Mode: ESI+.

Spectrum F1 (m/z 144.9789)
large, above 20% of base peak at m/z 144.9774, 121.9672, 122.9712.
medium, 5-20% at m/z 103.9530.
Likely inorganic or metal-containing ion. This scan alone may not settle the call. It comes off at 6.1 min.

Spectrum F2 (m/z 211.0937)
large, above 20% of base peak at m/z 149.0600 [C9H9O2+ (piece *CCOC(=O)c1ccccc1)], 86.1062, 176.1235.
small, below 5% at m/z 149.9007.
[M+H]+ of C11H14O4, probably 2-(2-Hydroxyethoxy)ethyl benzoate, O=C(OCCOCCO)c1ccccc1. Likely class: Benzene and substituted derivatives. This scan alone may not settle the call. It comes off at 6.5 min.
Ranked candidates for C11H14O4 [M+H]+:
2-(2-Hydroxyethoxy)ethyl benzoate, O=C(OCCOCCO)c1ccccc1 (0.76)
something else (0.24)

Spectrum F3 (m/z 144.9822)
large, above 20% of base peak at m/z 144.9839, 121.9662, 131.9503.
Composition C5H2N2NaS+; not identified further. This scan alone may not settle the call. Much of the strong signal is not assigned to this ion. It comes off at 7.1 min.

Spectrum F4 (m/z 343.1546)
large, above 20% of base peak at m/z 163.0769 [C10H11O2+ (piece *CC(C)OC(=O)c1ccccc1)], 164.0678, 105.0328 [C7H5O+ benzoyl].
medium, 5-20% at m/z 165.0620, 262.8570, 268.9959, 341.2678, 106.0422, 95.0430, 303.0898, 155.1110, 162.9135, 181.0762, 325.1556.
small, below 5% at m/z 341.0018, 131.9381.
[M+H]+ of C20H22O5, probably Di(propylene glycol) dibenzoate, CC(COCC(C)OC(=O)c1ccccc1)OC(=O)c1ccccc1. This scan alone may not settle the call. It comes off at 5.9 min.
Ranked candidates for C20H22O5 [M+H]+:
Di(propylene glycol) dibenzoate, CC(COCC(C)OC(=O)c1ccccc1)OC(=O)c1ccccc1 (0.74)
2-(2-benzoyloxypropoxy)propyl benzoate, CC(COC(=O)c1ccccc1)OCC(C)OC(=O)c1ccccc1 (0.05)
something else (0.21)

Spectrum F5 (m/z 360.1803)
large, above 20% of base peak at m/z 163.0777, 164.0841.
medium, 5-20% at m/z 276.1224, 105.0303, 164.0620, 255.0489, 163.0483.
Best ion formula, uncertain: C20H26NO5+. This scan alone may not settle the call. Much of the strong signal is not assigned to this ion. It comes off at 7.2 min.

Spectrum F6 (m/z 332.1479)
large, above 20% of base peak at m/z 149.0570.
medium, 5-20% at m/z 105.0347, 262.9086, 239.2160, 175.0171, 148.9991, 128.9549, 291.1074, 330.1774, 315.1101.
Composition C18H22NO5+; not identified further. This scan alone may not settle the call. Much of the strong signal is not assigned to this ion. It comes off at 6.4 min.

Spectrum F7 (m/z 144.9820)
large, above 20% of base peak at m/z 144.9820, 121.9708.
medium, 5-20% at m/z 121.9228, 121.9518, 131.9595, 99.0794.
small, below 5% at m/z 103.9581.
Best ion formula, uncertain: C5H2N2NaS+. This scan alone may not settle the call. Much of the strong signal is not assigned to this ion. It comes off at 6.0 min.

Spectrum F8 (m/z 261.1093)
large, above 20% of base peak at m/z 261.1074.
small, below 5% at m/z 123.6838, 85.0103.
Composition C13H18NaO4+; not identified further. This ion alone may not settle the call. It comes off at 6.9 min.

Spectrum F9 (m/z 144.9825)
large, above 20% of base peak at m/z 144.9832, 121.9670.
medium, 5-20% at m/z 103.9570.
Composition C5H2N2NaS+; not identified further. This scan alone may not settle the call. It comes off at 5.9 min.

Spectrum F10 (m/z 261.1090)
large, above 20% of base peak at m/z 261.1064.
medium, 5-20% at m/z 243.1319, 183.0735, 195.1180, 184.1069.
Best ion formula, uncertain: C13H18NaO4+. This ion alone may not settle the call. It comes off at 5.8 min.

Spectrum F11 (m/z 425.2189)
large, above 20% of base peak at m/z 365.1956 [C21H25N4O2+ loss of C2H4O2], 309.1122, 365.1263, 207.0599.
medium, 5-20% at m/z 180.9846, 423.3211, 365.0898, 366.1466 [C20H20N3O4+ loss of C3H9N], 233.1747, 253.1846, 281.1373, 267.0763 [C15H11N2O3+ loss of C8H18N2O], 327.1284, 288.0909, 349.1830.
small, below 5% at m/z 370.7829.
Best ion formula, uncertain: C23H29N4O4+. This spectrum alone may not be enough to confirm it. It comes off at 6.8 min.
Ranked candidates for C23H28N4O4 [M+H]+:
CC(C)CC(NC(=O)c1cc2c(cn1)[nH]c1ccccc12)C(=O)NC(C(=O)O)C(C)C (0.14)
CCC(C)C(NC(=O)c1cc2c(cn1)[nH]c1ccccc12)C(=O)NC(C(=O)O)C(C)C (0.12)
something else (0.74)

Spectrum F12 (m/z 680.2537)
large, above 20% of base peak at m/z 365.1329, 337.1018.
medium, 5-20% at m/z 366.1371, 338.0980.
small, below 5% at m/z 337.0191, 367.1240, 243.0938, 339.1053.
Tentative formulas, best first: C32H42NO15+ 0.33. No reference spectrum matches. It comes off at 6.4 min.

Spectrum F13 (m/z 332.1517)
large, above 20% of base peak at m/z 149.0594 [C9H9O2+ (piece *CCOC(=O)c1ccccc1)].
medium, 5-20% at m/z 105.0311, 150.0603, 149.0273, 316.1120, 278.2110, 315.1384.
small, below 5% at m/z 164.0833, 221.0461 [C11H9O5+ loss of C7H13N], 151.0693, 255.1420, 295.1848, 266.1413, 313.1917, 148.9810, 274.1004, 143.0963.
[M+NH4]+ of C18H18O5, probably Diethylene glycol dibenzoate, O=C(OCCOCCOC(=O)c1ccccc1)c1ccccc1. Likely class: Benzene and substituted derivatives. This scan alone may not settle the call. It comes off at 5.9 min.
Ranked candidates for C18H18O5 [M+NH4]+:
Diethylene glycol dibenzoate, O=C(OCCOCCOC(=O)c1ccccc1)c1ccccc1 (0.89)
something else (0.11)

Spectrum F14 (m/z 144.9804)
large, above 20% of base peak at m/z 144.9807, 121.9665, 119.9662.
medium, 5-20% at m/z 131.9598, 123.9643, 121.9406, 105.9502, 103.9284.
Best ion formula, uncertain: C2H7ClO3P+. This scan alone may not settle the call. Much of the strong signal is not assigned to this ion. It comes off at 7.1 min.

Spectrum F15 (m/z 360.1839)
large, above 20% of base peak at m/z 163.0741 [C10H11O2+ loss of C10H15NO3].
medium, 5-20% at m/z 281.2500, 321.2486, 164.0656, 256.0497, 162.9617, 343.1765, 343.2028, 322.9669, 242.0604.
small, below 5% at m/z 165.8296, 159.8522, 153.0592, 163.1558.
[M+NH4]+ of C20H22O5; a weak lead is Di(propylene glycol) dibenzoate, CC(COCC(C)OC(=O)c1ccccc1)OC(=O)c1ccccc1 or something close to it. This scan alone may not settle the call. It comes off at 6.6 min.
Ranked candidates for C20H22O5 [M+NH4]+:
Di(propylene glycol) dibenzoate, CC(COCC(C)OC(=O)c1ccccc1)OC(=O)c1ccccc1 (0.26)
2-(2-benzoyloxypropoxy)propyl benzoate, CC(COC(=O)c1ccccc1)OCC(C)OC(=O)c1ccccc1 (0.09)
2-(1-benzoyloxypropan-2-yloxy)propyl benzoate, CC(COC(=O)c1ccccc1)OC(C)COC(=O)c1ccccc1 (0.08)
3-(3-benzoyloxypropoxy)propyl benzoate, O=C(OCCCOCCCOC(=O)c1ccccc1)c1ccccc1 (0.06)
something else (0.51)

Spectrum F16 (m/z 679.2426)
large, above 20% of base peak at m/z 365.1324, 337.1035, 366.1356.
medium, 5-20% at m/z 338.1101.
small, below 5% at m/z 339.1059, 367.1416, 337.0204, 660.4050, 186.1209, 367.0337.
Formula: undetermined. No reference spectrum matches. It comes off at 6.9 min.

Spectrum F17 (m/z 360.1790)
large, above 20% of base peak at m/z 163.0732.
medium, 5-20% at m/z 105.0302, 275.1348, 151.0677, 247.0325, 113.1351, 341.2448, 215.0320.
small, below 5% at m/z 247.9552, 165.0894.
Best ion formula, uncertain: C20H26NO5+. This scan alone may not settle the call. Much of the strong signal is not assigned to this ion. It comes off at 6.4 min.

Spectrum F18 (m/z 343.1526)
large, above 20% of base peak at m/z 163.0751 [C10H11O2+ loss of C10H12O3], 105.0323 [C7H5O+].
medium, 5-20% at m/z 139.0018, 164.0768, 106.0258, 341.1910.
small, below 5% at m/z 305.0092, 164.0488.
Tentatively Di(propylene glycol) dibenzoate, CC(COCC(C)OC(=O)c1ccccc1)OC(=O)c1ccccc1 (C20H22O5, [M+H]+). Likely class: Benzene and substituted derivatives. It comes off at 7.0 min.
Ranked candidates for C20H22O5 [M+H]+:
Di(propylene glycol) dibenzoate, CC(COCC(C)OC(=O)c1ccccc1)OC(=O)c1ccccc1 (0.60)
2-(2-benzoyloxypropoxy)propyl benzoate, CC(COC(=O)c1ccccc1)OCC(C)OC(=O)c1ccccc1 (0.11)
3-(3-benzoyloxypropoxy)propyl benzoate, O=C(OCCCOCCCOC(=O)c1ccccc1)c1ccccc1 (0.10)
2-(1-benzoyloxypropan-2-yloxy)propyl benzoate, CC(COC(=O)c1ccccc1)OC(C)COC(=O)c1ccccc1 (0.09)
something else (0.10)

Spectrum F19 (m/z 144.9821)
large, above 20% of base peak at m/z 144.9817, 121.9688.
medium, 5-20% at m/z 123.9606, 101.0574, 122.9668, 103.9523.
Composition C5H2N2NaS+; not identified further. This scan alone may not settle the call. It comes off at 7.2 min.

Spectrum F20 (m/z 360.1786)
large, above 20% of base peak at m/z 163.0766 [C10H11O2+ loss of C10H15NO3], 164.0825.
medium, 5-20% at m/z 121.0284 [C7H5O2+], 319.1611, 163.0247, 277.2583, 164.0501, 196.9961, 223.0642, 344.1639, 339.2117.
small, below 5% at m/z 358.1964, 163.2047, 233.8045.
Best ion formula, uncertain: C20H26NO5+. This scan alone may not settle the call. It comes off at 5.9 min.
Ranked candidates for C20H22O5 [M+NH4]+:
Di(propylene glycol) dibenzoate, CC(COCC(C)OC(=O)c1ccccc1)OC(=O)c1ccccc1 (0.30)
2-(2-benzoyloxypropoxy)propyl benzoate, CC(COC(=O)c1ccccc1)OCC(C)OC(=O)c1ccccc1 (0.05)
something else (0.65)

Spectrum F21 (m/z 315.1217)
large, above 20% of base peak at m/z 149.0588 [C9H9O2+ (piece *CCOC(=O)c1ccccc1)].
medium, 5-20% at m/z 150.0593, 105.0363.
small, below 5% at m/z 149.0203, 247.1291, 274.8335, 105.0195, 201.1204, 249.1570, 148.9947, 150.0286, 211.1346, 260.8635.
[M+H]+ of C18H18O5, probably Diethylene glycol dibenzoate, O=C(OCCOCCOC(=O)c1ccccc1)c1ccccc1. This scan alone may not settle the call. It comes off at 6.7 min.
Ranked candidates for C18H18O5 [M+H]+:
Diethylene glycol dibenzoate, O=C(OCCOCCOC(=O)c1ccccc1)c1ccccc1 (0.87)
something else (0.13)

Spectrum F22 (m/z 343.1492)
large, above 20% of base peak at m/z 163.0757 [C10H11O2+ loss of C10H12O3], 164.0814.
medium, 5-20% at m/z 105.0339 [C7H5O+], 256.2010, 205.1259, 341.2116.
small, below 5% at m/z 325.9825, 341.2679.
Tentatively Di(propylene glycol) dibenzoate, CC(COCC(C)OC(=O)c1ccccc1)OC(=O)c1ccccc1 (C20H22O5, [M+H]+). Likely class: Benzene and substituted derivatives. It comes off at 6.4 min.
Ranked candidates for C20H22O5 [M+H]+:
Di(propylene glycol) dibenzoate, CC(COCC(C)OC(=O)c1ccccc1)OC(=O)c1ccccc1 (0.60)
2-(2-benzoyloxypropoxy)propyl benzoate, CC(COC(=O)c1ccccc1)OCC(C)OC(=O)c1ccccc1 (0.11)
3-(3-benzoyloxypropoxy)propyl benzoate, O=C(OCCCOCCCOC(=O)c1ccccc1)c1ccccc1 (0.10)
2-(1-benzoyloxypropan-2-yloxy)propyl benzoate, CC(COC(=O)c1ccccc1)OC(C)COC(=O)c1ccccc1 (0.09)
something else (0.10)

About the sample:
Instrument: maXis
Method: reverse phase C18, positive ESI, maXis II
Run type: blank
Data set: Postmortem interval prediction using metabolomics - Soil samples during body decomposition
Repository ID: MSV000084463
